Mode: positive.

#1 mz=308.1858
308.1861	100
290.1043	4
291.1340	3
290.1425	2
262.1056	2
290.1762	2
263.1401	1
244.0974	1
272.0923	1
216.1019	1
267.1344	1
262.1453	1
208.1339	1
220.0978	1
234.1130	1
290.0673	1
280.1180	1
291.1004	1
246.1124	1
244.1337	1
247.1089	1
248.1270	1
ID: Best ion formula, uncertain: C17H26NO4+. A better scan would help confirm this. RT = 2.6 min

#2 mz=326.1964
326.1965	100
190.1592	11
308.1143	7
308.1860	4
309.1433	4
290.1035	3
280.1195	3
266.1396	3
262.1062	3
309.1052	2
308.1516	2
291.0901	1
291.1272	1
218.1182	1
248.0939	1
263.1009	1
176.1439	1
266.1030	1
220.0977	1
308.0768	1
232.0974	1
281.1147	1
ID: Probably not a sample metabolite as such: calcium adduct ion, CaC11H32N3O5+. Confidence 0.65. RT = 2.7 min

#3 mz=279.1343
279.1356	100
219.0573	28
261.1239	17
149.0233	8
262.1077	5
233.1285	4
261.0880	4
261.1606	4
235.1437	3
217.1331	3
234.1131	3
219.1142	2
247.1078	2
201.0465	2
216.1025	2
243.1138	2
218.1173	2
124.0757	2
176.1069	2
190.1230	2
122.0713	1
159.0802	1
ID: Ion formula C14H19N2O4+; adduct and structure open. A better scan would help confirm this. Confidence 0.91. RT = 2.7 min.
Fragment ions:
124.0757: C7H10NO+
149.0233: C8H5O3+
159.0802: C11H11O+
176.1069: C11H14NO+
190.1230: C12H16NO+
216.1025: C13H14NO2+
217.1331: C13H17N2O+
218.1173: C13H16NO2+
233.1285: C13H17N2O2+
234.1131: C13H16NO3+
235.1437: C13H19N2O2+
243.1138: C14H15N2O2+
247.1078: C13H15N2O3+
261.1239: C14H17N2O3+
262.1077: C14H16NO4+
279.1356: C14H19N2O4+ precursor

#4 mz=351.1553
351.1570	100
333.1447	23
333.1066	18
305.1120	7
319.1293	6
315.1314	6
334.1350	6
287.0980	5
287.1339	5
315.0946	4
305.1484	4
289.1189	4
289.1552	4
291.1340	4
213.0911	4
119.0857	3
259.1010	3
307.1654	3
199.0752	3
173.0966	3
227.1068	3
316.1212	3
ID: Best ion formula, uncertain: C17H23N2O6+. Confidence 0.85. RT = 2.7 min.
Fragment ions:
119.0857: C9H11+
173.0966: C12H13O+
199.0752: C13H11O2+
213.0911: C14H13O2+
227.1068: C15H15O2+
289.1189: C15H17N2O4+
289.1552: C16H21N2O3+
291.1340: C15H19N2O4+
307.1654: C16H23N2O4+
319.1293: C16H19N2O5+
333.1447: C17H21N2O5+
351.1570: C17H23N2O6+ precursor

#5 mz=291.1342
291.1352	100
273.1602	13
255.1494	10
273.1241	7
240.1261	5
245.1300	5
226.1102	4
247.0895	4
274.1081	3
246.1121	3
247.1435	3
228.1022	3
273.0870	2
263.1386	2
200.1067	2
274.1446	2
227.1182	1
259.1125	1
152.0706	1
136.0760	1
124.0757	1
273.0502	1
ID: Best ion formula, uncertain: C15H19N2O4+. RT = 2.7 min

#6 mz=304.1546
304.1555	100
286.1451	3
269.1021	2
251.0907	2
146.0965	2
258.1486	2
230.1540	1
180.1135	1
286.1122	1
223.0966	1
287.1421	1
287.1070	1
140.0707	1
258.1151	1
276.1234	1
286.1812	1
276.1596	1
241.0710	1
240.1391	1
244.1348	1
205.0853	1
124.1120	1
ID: C17H22NO4+; most likely C17H21NO4 as [M+H]+. No structure assigned. RT = 2.7 min

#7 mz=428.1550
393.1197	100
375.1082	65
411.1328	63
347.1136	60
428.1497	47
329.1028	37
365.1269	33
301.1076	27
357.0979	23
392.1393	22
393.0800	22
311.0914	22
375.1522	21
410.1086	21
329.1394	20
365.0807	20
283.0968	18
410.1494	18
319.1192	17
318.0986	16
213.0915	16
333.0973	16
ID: Ion formula C19H26NO10+; adduct and structure open. Confidence 0.99. RT = 2.7 min.
Fragment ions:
213.0915: C14H13O2+
283.0968: C17H15O4+
301.1076: C17H17O5+
311.0914: C18H15O5+
329.1028: C18H17O6+
333.0973: C17H17O7+
347.1136: C18H19O7+
357.0979: C19H17O7+
375.1082: C19H19O8+
375.1522: C16H25NO9+•

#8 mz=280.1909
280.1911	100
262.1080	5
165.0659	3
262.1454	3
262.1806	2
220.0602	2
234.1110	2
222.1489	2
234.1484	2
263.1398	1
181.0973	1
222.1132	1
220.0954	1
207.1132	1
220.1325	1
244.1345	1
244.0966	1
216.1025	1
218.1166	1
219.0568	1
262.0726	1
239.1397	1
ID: Best ion formula, uncertain: C16H26NO3+. A better scan would help confirm this. RT = 2.8 min

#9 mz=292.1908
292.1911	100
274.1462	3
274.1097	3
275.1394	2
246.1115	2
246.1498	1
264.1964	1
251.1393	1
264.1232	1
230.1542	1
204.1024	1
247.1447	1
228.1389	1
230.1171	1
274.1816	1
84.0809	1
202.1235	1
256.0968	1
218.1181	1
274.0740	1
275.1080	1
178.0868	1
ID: Best ion formula, uncertain: C17H26NO3+. A better scan would help confirm this. RT = 2.8 min

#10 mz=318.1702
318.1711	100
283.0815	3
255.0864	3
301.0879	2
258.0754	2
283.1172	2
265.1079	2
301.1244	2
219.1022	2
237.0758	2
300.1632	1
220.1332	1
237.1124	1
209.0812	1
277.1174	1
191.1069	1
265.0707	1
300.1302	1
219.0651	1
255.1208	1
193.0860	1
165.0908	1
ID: Best ion formula, uncertain: C18H24NO4+. RT = 2.8 min

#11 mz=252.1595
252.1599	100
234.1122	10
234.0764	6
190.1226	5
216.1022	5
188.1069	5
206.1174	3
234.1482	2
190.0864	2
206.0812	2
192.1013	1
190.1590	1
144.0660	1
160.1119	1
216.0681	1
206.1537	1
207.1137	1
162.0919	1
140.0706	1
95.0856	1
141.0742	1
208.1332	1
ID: Best ion formula, uncertain: C14H22NO3+. Confidence 0.68. RT = 2.8 min.
Fragment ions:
95.0856: C7H11+
140.0706: C7H10NO2+
144.0660: C6H10NO3+
160.1119: C11H14N+
162.0919: C10H12NO+
188.1069: C12H14NO+
190.0864: C11H12NO2+
190.1226: C12H16NO+
190.1590: C13H20N+
192.1013: C11H14NO2+
206.1174: C12H16NO2+
206.1537: C13H20NO+
208.1332: C12H18NO2+
234.1482: C14H20NO2+
252.1599: C14H22NO3+ precursor

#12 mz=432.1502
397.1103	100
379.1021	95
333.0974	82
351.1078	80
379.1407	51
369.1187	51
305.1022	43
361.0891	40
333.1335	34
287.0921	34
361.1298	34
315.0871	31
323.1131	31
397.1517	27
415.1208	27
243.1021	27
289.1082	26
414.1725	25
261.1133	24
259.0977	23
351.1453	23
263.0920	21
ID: C18H26NO11+; most likely C18H22O11 as [M+NH4]+. No structure assigned. Confidence 0.91. RT = 2.8 min.
Fragment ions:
243.1021: C15H15O3+
261.1133: C15H17O4+
263.0920: C14H15O5+
287.0921: C16H15O5+
289.1082: C16H17O5+
305.1022: C16H17O6+
315.0871: C17H15O6+
323.1131: C16H19O7+
333.0974: C17H17O7+
351.1078: C17H19O8+
369.1187: C17H21O9+
379.1021: C18H19O9+

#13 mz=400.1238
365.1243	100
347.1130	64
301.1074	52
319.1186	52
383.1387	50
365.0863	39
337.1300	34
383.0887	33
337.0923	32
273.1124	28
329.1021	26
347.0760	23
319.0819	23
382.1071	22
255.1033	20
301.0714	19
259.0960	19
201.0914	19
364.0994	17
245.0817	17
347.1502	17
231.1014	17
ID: Best ion formula, uncertain: C17H22NO10+. RT = 2.8 min

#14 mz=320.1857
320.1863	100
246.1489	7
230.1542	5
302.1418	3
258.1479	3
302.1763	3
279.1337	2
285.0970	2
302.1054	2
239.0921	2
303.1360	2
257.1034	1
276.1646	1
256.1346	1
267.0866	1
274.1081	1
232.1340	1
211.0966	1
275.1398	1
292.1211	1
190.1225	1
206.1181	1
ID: Best ion formula, uncertain: C18H26NO4+. RT = 2.9 min

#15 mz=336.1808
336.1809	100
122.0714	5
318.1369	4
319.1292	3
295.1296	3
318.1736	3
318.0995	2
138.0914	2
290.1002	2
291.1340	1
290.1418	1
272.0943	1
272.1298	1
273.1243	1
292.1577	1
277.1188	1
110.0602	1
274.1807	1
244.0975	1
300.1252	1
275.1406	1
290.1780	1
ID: Best ion formula, uncertain: C18H26NO5+. A better scan would help confirm this. RT = 2.9 min

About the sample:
Mass spectrometer: Q Exactive
Run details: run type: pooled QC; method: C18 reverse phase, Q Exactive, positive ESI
Study: Lab ETNP 2017 and 2018
